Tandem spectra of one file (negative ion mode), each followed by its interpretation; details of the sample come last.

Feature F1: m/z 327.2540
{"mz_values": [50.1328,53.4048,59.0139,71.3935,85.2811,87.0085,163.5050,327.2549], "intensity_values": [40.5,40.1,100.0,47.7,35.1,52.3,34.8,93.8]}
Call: Tentative composition C19H35O4-. The spectrum may be mixed. Eluted at 282 s. CE 30.

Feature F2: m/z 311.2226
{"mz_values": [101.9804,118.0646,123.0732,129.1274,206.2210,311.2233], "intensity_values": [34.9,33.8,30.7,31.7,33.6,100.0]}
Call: Tentative composition C18H31O4-. A better scan would help confirm this. The spectrum may be mixed. Eluted at 283 s. CE 30.

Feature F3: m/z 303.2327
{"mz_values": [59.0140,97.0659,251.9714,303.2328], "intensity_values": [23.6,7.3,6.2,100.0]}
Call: Likely formula C20H32O2 ([M-H]-, ion C20H31O2-). The spectrum may be mixed. Eluted at 282 s. CE 30.
Assigned peaks: 303.2328 = precursor; 97.0659 = C6H9O-; 59.0140 = C2H3O2-

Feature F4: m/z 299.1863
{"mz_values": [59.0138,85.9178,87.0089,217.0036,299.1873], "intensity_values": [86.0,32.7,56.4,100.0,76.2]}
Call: Composition C16H27O5-; not identified further. A better scan would help confirm this. The spectrum may be mixed. Eluted at 282 s. CE 30.
Assigned peaks: 299.1873 = precursor; 87.0089 = C3H3O3-; 59.0138 = C2H3O2-

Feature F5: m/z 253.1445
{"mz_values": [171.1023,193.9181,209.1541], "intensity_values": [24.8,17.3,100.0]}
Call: Likely formula C14H22O4 ([M-H]-, ion C14H21O4-). The spectrum may be mixed. Eluted at 283 s. CE 30.
Structure candidates for C14H22O4 [M-H]-, most likely first: 26% C=C1C(=O)OC(CCCCCCCC)C1C(=O)O; 4% 4-methyl-2-octyl-5-oxo-2H-furan-3-carboxylic acid, CCCCCCCCC1OC(=O)C(C)=C1C(=O)O; 70% something else
Assigned peaks: 209.1541 = C13H21O2- (CO2 lost); 171.1023 = C9H15O3- (C5H6O lost)

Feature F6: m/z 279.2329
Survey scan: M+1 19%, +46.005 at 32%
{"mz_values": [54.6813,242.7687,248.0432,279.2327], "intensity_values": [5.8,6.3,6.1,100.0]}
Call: Tentative composition C18H31O2-. A better scan would help confirm this. Eluted at 281 s. CE 30.

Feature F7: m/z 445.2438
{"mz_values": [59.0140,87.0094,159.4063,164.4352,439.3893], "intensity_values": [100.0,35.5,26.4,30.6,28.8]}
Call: Tentative composition C22H37O9-. The spectrum may be mixed. Eluted at 282 s. CE 30.
Assigned peaks: 87.0094 = C3H3O3-; 59.0140 = C2H3O2-

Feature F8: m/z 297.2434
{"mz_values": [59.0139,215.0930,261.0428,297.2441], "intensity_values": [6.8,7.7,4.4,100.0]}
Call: Composition C18H33O3-; not identified further. A better scan would help confirm this. The spectrum may be mixed. Eluted at 281 s. CE 30.

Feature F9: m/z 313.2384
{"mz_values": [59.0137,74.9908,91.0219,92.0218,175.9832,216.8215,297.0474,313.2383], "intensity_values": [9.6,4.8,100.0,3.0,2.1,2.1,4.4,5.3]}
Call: Composition C18H33O4-; not identified further. A better scan would help confirm this. Much of the strong signal is not assigned to this ion. The spectrum may be mixed. Eluted at 282 s. CE 30.

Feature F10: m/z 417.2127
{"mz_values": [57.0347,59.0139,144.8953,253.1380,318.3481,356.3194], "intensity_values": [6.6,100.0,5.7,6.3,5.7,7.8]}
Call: Composition C20H33O9-; not identified further. A better scan would help confirm this. The spectrum may be mixed. Eluted at 283 s. CE 30.
Assigned peaks: 59.0139 = C2H3O2-; 57.0347 = C3H5O-

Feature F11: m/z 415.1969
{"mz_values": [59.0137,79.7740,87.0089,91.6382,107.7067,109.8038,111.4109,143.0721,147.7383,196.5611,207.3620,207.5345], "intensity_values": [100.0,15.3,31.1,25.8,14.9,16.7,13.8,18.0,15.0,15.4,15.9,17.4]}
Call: Tentative composition C20H31O9-. Much of the strong signal is not assigned to this ion. The spectrum may be mixed. Eluted at 282 s. CE 30.

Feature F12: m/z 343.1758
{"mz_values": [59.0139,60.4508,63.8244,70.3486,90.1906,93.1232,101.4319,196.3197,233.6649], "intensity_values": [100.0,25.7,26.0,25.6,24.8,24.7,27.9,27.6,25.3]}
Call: Composition C17H27O7-; not identified further. A better scan would help confirm this. Much of the strong signal is not assigned to this ion. The spectrum may be mixed. Eluted at 283 s. CE 30.

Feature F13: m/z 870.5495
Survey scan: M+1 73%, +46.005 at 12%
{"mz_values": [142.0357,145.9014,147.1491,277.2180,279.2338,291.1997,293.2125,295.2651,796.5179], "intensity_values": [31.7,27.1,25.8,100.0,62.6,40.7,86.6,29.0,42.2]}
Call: Tentative composition C46H81NO12P-. Eluted at 283 s. CE 30.
Structure candidates for C44H78NO10P [M+CH3COO]-, most likely first: 5% CCCCCC1OC1CC=CCCCCCCCC(=O)OC(COC(=O)CCCCCCCCc1oc(CCC)c(C)c1C)COP(=O)([O-])OCC[N+](C)(C)C; 5% CCCCCC=CCC1OC1CCCCCCCC(=O)OC(COC(=O)CCCCCCCCc1oc(CCC)c(C)c1C)COP(=O)([O-])OCC[N+](C)(C)C; 90% something else
Assigned peaks: 295.2651 = C19H35O2-; 293.2125 = C18H29O3-; 291.1997 = C21H25N-•; 279.2338 = C18H31O2-; 277.2180 = C18H29O2-; 142.0357 = C2H8NO6-

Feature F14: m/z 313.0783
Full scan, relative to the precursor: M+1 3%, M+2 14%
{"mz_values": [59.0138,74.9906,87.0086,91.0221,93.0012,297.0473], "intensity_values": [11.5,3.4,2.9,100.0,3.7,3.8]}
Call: Ranked ion formulas (unconfirmed): C11H21O6S2- (score 0.79, explains 87%). If right, neutral C11H22O6S2, [M-H]-. Under C11H21O6S2-: fragments: 91.0221 C3H7OS-, 59.0138 C2H3O2-. Eluted at 282 s. CE 30.

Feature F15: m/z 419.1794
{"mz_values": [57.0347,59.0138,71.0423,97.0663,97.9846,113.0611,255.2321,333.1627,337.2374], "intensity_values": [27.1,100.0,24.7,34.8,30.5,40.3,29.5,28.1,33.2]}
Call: No annotation. The spectrum may be mixed. Eluted at 282 s. CE 30.

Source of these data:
MS platform: Thermo Orbitrap ID-X Tribrid
Method: negative mode lipidomics, C18
Run type: pooled QC
Sample: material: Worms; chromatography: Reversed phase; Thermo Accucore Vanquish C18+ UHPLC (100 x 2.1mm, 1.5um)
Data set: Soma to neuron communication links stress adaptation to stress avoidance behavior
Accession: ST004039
